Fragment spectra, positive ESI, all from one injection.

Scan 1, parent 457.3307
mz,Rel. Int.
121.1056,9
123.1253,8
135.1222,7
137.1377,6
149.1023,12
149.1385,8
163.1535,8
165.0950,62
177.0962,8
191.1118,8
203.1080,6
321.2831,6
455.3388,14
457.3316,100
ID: Best ion formula, uncertain: C29H45O4+. A better scan would help confirm this. It comes off at 7.5 min.

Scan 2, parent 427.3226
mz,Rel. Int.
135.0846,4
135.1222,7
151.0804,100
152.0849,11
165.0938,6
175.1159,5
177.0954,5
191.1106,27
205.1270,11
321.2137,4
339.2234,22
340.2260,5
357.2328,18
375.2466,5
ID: Likely formula C28H42O3 ([M+H]+, ion C28H43O3+). Some main peaks are unassigned, so the spectrum may be mixed. It comes off at 7.3 min.

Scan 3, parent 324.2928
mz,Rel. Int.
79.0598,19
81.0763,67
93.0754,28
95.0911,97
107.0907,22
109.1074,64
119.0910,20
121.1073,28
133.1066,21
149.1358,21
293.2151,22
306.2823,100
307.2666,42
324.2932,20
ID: Best ion formula, uncertain: C20H38NO2+. A better scan would help confirm this. Some main peaks are unassigned, so the spectrum may be mixed. It comes off at 7.3 min.

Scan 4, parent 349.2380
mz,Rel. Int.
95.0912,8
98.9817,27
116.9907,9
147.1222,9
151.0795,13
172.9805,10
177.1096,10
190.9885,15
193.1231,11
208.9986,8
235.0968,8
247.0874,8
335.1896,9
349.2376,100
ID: Best ion formula, uncertain: C21H33O4+. A better scan would help confirm this. It comes off at 6.9 min.

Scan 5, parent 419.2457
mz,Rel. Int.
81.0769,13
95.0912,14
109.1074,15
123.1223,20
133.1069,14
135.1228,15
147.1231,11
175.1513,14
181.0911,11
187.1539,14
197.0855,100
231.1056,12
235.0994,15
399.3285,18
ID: Best ion formula, uncertain: C24H35O6+. A better scan would help confirm this. Some main peaks are unassigned, so the spectrum may be mixed. It comes off at 7.0 min.

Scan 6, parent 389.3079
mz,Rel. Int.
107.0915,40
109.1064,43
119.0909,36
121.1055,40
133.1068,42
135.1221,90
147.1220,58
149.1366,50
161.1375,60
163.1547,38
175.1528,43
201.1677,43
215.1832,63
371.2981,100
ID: Ion formula C25H41O3+; adduct and structure open. Some main peaks are unassigned, so the spectrum may be mixed. It comes off at 7.1 min.

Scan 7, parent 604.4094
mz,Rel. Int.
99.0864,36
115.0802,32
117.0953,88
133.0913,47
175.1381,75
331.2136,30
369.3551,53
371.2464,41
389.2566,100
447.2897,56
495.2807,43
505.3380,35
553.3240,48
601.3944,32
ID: Best ion formula, uncertain: C28H62NO10S+. The call may need more than this one scan. It comes off at 8.6 min.

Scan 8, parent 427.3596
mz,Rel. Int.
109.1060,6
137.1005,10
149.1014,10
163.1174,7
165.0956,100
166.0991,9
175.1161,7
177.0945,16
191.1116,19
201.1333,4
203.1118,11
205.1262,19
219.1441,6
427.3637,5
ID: Ion formula C29H47O2+; adduct and structure open. A better scan would help confirm this. Some main peaks are unassigned, so the spectrum may be mixed. It comes off at 8.3 min.

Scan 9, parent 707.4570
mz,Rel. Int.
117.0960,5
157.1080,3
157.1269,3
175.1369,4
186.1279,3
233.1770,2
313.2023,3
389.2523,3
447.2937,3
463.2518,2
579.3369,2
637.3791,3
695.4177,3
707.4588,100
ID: Best ion formula, uncertain: C34H68NaO13+. A better scan would help confirm this. It comes off at 8.2 min.

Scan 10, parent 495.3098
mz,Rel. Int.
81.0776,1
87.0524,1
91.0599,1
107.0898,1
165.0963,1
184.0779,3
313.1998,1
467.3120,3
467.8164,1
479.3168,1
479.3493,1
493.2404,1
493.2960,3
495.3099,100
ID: Ion formula C24H48O8P+; adduct and structure open. A better scan would help confirm this. It comes off at 7.3 min.

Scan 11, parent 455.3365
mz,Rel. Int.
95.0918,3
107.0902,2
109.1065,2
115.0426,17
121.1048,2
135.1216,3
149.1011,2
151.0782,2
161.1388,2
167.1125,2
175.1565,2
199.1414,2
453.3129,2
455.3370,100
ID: Best ion formula, uncertain: C24H48NaO6+. A better scan would help confirm this. It comes off at 7.4 min.

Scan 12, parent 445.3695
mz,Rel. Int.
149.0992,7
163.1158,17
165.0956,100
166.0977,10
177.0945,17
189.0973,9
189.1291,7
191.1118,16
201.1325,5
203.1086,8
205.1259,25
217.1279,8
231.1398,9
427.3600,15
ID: Ion formula C29H49O3+; adduct and structure open. A better scan would help confirm this. Some main peaks are unassigned, so the spectrum may be mixed. It comes off at 8.3 min.

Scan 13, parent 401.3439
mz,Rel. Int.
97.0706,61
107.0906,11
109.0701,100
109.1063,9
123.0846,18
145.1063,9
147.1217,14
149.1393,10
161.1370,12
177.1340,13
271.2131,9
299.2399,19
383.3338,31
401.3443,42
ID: Likely formula C27H44O2 ([M+H]+, ion C27H45O2+). Some main peaks are unassigned, so the spectrum may be mixed. It comes off at 8.2 min.

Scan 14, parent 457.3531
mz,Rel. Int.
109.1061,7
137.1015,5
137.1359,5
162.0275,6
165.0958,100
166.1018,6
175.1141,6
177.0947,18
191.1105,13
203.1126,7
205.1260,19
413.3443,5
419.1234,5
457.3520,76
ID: Best ion formula, uncertain: C26H49O6+. A better scan would help confirm this. Some main peaks are unassigned, so the spectrum may be mixed. It comes off at 8.1 min.

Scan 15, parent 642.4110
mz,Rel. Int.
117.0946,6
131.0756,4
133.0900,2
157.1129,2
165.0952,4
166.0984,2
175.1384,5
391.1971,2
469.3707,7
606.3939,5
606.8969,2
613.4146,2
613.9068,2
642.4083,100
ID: Losses from the precursor: 2 H2O to 606.3939. It comes off at 7.5 min.

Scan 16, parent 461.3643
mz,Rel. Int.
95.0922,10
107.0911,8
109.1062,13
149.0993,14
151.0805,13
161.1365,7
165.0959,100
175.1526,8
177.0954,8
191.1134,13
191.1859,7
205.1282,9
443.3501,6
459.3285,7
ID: Ion formula C29H49O4+; adduct and structure open. A better scan would help confirm this. Some main peaks are unassigned, so the spectrum may be mixed. It comes off at 7.4 min.

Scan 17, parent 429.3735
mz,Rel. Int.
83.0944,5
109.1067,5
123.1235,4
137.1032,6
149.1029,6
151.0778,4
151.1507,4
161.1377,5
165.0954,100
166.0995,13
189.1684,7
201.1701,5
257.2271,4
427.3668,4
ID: Best ion formula, uncertain: C29H49O2+. A better scan would help confirm this. Some main peaks are unassigned, so the spectrum may be mixed. It comes off at 7.5 min.

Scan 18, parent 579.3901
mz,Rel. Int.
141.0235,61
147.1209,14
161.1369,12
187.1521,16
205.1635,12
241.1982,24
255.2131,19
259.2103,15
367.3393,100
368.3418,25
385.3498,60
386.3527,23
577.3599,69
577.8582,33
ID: Ion formula C33H55O8+; adduct and structure open. It comes off at 6.9 min.

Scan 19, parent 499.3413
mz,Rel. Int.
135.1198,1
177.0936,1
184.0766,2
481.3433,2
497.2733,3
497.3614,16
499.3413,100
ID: Best ion formula, uncertain: C29H48NaO5+. A better scan would help confirm this. It comes off at 8.1 min.

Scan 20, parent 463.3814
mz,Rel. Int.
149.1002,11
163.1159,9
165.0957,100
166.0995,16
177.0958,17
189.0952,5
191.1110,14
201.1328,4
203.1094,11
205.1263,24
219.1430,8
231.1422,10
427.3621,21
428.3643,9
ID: Best ion formula, uncertain: C29H51O4+. This ion alone may not settle the call. Some main peaks are unassigned, so the spectrum may be mixed. It comes off at 8.3 min.

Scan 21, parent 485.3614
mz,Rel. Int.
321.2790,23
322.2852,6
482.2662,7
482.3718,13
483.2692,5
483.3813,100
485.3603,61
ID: Ion formula C29H50NaO4+; adduct and structure open. This ion alone may not settle the call. It comes off at 8.1 min.

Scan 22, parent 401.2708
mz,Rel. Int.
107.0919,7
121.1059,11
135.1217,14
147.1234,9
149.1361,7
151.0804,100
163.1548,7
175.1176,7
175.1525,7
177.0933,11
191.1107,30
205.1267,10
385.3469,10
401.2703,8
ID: Best ion formula, uncertain: C25H37O4+. Some main peaks are unassigned, so the spectrum may be mixed. It comes off at 7.2 min.

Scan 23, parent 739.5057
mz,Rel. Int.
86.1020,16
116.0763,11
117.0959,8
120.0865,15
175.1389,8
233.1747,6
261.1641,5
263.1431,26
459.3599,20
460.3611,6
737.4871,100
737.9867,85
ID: Best ion formula, uncertain: C42H67N4O7+. A better scan would help confirm this. It comes off at 7.9 min.

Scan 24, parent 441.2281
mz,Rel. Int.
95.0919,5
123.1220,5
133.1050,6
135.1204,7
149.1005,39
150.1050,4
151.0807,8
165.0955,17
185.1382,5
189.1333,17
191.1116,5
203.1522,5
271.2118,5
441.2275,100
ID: Ion formula C24H34NaO6+; adduct and structure open. A better scan would help confirm this. It comes off at 7.0 min.

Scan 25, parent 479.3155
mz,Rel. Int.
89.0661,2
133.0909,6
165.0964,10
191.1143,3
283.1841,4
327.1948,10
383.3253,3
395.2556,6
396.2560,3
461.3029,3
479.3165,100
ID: Likely formula C29H44O4 ([M+Na]+, ion C29H44NaO4+). It comes off at 7.7 min.

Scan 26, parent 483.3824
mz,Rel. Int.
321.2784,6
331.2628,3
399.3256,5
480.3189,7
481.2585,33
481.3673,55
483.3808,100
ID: Best ion formula, uncertain: C30H52NaO3+. A better scan would help confirm this. It comes off at 8.1 min.

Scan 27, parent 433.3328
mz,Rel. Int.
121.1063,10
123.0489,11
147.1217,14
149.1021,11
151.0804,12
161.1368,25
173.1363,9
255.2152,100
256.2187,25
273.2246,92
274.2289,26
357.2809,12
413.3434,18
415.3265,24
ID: Best ion formula, uncertain: C27H45O4+. A better scan would help confirm this. Some main peaks are unassigned, so the spectrum may be mixed. It comes off at 7.2 min.

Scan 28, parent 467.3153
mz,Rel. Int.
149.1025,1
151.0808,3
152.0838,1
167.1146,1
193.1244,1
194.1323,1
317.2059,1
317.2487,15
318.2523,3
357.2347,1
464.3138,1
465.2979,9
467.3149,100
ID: Best ion formula, uncertain: C28H44NaO4+. A better scan would help confirm this. It comes off at 7.3 min.

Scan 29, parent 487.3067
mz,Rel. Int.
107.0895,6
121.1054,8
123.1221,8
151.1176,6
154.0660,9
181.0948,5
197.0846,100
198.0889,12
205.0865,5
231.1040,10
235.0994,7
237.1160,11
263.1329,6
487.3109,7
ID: Best ion formula, uncertain: C29H43O6+. Some main peaks are unassigned, so the spectrum may be mixed. It comes off at 8.0 min.

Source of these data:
Sample origin: Mus musculus
MS platform: impact
Preparation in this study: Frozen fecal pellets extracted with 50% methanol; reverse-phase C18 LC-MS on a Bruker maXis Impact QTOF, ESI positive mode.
Infection phase: post
Extract: 50% methanol
Health: healthy
Material: feces
Method: LC-MS C18 positive ESI, maXis Impact
Latitude and longitude as deposited: 32.84 N, 117.26 W
Time: day 35 post-infection
Treatment: uninfected control
Repository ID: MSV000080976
